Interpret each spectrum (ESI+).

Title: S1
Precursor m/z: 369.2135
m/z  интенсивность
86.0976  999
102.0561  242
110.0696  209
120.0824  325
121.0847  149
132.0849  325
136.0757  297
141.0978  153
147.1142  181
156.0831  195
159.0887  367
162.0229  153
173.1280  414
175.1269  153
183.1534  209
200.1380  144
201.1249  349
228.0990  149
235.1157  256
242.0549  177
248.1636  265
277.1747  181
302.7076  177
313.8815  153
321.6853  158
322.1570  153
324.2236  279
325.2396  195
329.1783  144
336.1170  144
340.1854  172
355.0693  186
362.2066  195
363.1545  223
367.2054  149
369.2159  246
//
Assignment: By mass alone: 136.0757 C8H10NO+. Retention time: 153 s.

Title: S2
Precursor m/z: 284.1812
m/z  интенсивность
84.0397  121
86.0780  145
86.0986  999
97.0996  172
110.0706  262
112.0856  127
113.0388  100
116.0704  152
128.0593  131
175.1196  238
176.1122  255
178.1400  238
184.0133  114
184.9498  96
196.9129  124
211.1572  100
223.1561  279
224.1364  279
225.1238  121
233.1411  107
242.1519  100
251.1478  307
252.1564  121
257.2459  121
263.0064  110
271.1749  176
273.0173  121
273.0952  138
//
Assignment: By mass alone: 116.0704 C5H10NO2+. Retention time: 155 s.

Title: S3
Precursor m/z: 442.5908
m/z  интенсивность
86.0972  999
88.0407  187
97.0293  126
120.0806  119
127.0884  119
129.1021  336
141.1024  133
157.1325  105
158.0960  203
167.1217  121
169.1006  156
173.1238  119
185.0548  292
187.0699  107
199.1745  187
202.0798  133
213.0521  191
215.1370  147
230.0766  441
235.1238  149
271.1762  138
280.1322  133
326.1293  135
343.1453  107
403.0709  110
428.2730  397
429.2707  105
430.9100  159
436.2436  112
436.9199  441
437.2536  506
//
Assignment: By mass alone: 169.1006 C13H13+, 158.0960 C11H12N+, 141.1024 C7H13N2O+, 120.0806 C8H10N+, 86.0972 C5H12N+. Retention time: 151 s.

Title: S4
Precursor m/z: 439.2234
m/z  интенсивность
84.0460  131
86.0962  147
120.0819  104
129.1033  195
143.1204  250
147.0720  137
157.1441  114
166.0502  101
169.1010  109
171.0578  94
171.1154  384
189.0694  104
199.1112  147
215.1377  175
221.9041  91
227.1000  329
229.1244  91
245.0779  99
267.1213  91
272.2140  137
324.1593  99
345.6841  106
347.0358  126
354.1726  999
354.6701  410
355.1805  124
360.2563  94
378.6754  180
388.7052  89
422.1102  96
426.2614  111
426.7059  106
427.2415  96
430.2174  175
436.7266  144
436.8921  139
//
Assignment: By mass alone: 169.1010 C13H13+, 157.1441 C7H17N4+, 86.0962 C5H12N+. Retention time: 130 s.

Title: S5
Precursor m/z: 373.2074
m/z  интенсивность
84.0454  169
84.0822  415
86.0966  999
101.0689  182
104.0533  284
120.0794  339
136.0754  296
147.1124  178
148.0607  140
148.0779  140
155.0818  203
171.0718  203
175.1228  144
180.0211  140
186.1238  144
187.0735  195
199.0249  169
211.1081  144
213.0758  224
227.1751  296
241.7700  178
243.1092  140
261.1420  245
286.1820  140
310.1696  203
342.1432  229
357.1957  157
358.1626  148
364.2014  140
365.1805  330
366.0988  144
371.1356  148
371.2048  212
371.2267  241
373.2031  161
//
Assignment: By mass alone: 147.1124 C6H15N2O2+, 86.0966 C5H12N+. Retention time: 135 s.

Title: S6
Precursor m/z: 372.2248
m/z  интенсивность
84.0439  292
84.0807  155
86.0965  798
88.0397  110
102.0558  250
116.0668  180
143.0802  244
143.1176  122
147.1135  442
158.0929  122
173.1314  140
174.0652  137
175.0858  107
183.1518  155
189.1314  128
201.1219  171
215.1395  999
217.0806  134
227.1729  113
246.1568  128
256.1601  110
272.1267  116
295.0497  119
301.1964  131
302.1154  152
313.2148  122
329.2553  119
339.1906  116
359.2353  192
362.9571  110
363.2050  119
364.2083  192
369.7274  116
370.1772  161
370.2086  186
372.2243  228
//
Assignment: By mass alone: 173.1314 C13H17+, 88.0397 C3H6NO2+, 86.0965 C5H12N+, 84.0807 C5H10N+, 84.0439 C4H6NO+. Retention time: 140 s.

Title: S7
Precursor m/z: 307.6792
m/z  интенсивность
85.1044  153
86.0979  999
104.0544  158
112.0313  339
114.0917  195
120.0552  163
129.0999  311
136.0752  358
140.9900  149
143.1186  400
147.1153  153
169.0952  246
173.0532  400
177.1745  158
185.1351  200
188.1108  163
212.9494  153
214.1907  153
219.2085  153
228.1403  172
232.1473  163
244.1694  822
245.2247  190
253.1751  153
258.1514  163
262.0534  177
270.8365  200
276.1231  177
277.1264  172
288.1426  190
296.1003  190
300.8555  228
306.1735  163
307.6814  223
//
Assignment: No confident match or formula. Retention time: 119 s.

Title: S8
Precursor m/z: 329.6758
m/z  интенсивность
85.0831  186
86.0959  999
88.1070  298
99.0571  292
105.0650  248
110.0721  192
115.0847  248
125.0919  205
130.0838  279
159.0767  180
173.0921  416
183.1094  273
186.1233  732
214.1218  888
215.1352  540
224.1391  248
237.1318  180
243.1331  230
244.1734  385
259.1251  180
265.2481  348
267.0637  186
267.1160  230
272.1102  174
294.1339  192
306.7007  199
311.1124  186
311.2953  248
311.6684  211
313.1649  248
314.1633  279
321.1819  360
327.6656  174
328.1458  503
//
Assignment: By mass alone: 105.0650 C3H9N2O2+, 86.0959 C5H12N+. Retention time: 107 s.

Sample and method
Source: Mus musculus
MS platform: maXis
Preparation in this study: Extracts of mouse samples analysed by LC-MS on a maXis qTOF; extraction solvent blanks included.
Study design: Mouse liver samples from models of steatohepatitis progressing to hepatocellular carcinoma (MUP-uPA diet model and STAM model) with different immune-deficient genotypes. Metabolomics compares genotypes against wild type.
Run details: genotype: wild type; model: MUP-uPA
Data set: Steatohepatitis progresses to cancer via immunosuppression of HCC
